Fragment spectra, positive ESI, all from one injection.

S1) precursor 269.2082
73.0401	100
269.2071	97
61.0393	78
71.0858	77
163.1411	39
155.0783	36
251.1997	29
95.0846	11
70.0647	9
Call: Low-mass fragments fit 95.0846 C7H11+, 71.0858 C5H11+. Formula: undetermined. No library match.

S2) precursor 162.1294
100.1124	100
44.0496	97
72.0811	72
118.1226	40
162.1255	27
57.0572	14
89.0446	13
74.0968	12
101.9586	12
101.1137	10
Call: Low-mass fragments fit 44.0496 C2H6N+. Formula: undetermined. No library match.

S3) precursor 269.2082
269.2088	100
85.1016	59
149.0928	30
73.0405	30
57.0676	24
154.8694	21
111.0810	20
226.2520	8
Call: Low-mass fragments fit 85.1016 C6H13+. Formula: undetermined. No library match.

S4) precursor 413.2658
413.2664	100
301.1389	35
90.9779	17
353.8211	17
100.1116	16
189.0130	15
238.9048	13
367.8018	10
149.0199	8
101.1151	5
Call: [M+Na]+ of C24H38O4; a weak lead is Diisooctyl phthalate, CC(C)CCCCCOC(=O)c1ccccc1C(=O)OCCCCCC(C)C or something close to it.

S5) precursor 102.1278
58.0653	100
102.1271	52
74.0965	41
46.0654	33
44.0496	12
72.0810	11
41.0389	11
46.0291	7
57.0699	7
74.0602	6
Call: [M+H]+ of C6H15N, probably Triethylamine, CCN(CC)CC. Likely class: Organonitrogen compounds.
Ranked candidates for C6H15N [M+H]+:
0.80 Triethylamine, CCN(CC)CC
0.20 not listed
Peak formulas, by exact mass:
41.0389: C3H5+ (C3H11N lost)
44.0496: C2H6N+ (C4H10 lost)
46.0654: C2H8N+ (C4H8 lost)
57.0699: C4H9+ (C2H7N lost)
58.0653: C3H8N+ (C3H8 lost)
72.0810: C4H10N+ (C2H6 lost)
74.0965: C4H12N+ (C2H4 lost)
102.1271: C6H16N+ precursor

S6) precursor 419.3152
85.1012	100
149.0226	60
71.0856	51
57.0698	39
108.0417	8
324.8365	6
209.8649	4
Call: Ranked ion formulas (unconfirmed): C26H43O4+ (63% of fragment height). If right, neutral C26H42O4, [M+H]+. If C26H43O4+: assigned ions: 149.0226 C8H5O3+, 85.1012 C6H13+, 71.0856 C5H11+, 57.0698 C4H9+. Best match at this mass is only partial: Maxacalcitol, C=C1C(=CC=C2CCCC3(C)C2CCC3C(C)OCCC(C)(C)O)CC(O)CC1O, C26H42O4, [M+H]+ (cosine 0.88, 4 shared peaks).

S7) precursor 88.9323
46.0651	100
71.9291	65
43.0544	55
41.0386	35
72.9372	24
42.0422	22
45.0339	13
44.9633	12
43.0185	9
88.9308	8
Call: Probably not a sample metabolite as such: iron adduct ion, FeHO2+.

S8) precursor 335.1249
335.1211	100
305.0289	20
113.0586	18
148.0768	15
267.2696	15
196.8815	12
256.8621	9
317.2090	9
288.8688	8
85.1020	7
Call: Low-mass fragments fit 85.1020 C6H13+. Formula: undetermined. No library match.

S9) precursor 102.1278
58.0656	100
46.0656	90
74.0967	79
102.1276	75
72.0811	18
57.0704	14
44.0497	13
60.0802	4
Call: [M+H]+ of C6H15N, probably Triethylamine, CCN(CC)CC. Likely class: Organonitrogen compounds.
Ranked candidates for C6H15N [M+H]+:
0.80 Triethylamine, CCN(CC)CC
0.20 not listed
Peak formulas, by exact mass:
44.0497: C2H6N+ (C4H10 lost)
46.0656: C2H8N+ (C4H8 lost)
57.0704: C4H9+ (C2H7N lost)
58.0656: C3H8N+ (C3H8 lost)
60.0802: C3H10N+ (C3H6 lost)
72.0811: C4H10N+ (C2H6 lost)
74.0967: C4H12N+ (C2H4 lost)
102.1276: C6H16N+ precursor

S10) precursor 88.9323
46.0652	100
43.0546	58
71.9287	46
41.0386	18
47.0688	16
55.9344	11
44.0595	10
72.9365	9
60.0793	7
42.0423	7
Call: Probably not a sample metabolite as such: iron adduct ion, FeHO2+.

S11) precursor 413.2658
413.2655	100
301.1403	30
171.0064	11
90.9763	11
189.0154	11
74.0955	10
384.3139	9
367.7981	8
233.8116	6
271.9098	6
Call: [M+Na]+ of C24H38O4; a weak lead is Diisooctyl phthalate, CC(C)CCCCCOC(=O)c1ccccc1C(=O)OCCCCCC(C)C or something close to it.

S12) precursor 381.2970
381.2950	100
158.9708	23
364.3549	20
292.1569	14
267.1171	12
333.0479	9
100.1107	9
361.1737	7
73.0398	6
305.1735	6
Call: Low-mass fragments fit 73.0398 C2H5N2O+. Formula: undetermined. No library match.

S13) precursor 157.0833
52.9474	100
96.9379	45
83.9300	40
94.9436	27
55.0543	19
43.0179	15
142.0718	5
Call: Reads as inorganic or metal-containing ion.

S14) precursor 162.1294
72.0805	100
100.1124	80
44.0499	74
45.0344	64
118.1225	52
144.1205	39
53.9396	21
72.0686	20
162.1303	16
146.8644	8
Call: Low-mass fragments fit 72.0805 C4H10N+, 44.0499 C2H6N+. Formula: undetermined. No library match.

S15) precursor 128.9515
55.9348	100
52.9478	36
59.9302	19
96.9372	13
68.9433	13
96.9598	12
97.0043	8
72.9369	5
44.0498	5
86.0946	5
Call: Reads as inorganic or metal-containing ion.

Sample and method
Source: Homo sapiens
Instrument: 6545 Q-TOF LC/MS
Study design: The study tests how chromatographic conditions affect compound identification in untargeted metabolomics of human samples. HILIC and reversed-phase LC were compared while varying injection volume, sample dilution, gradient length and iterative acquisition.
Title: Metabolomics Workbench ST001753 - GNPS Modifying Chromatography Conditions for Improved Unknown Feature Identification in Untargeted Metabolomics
Tags: GNPS
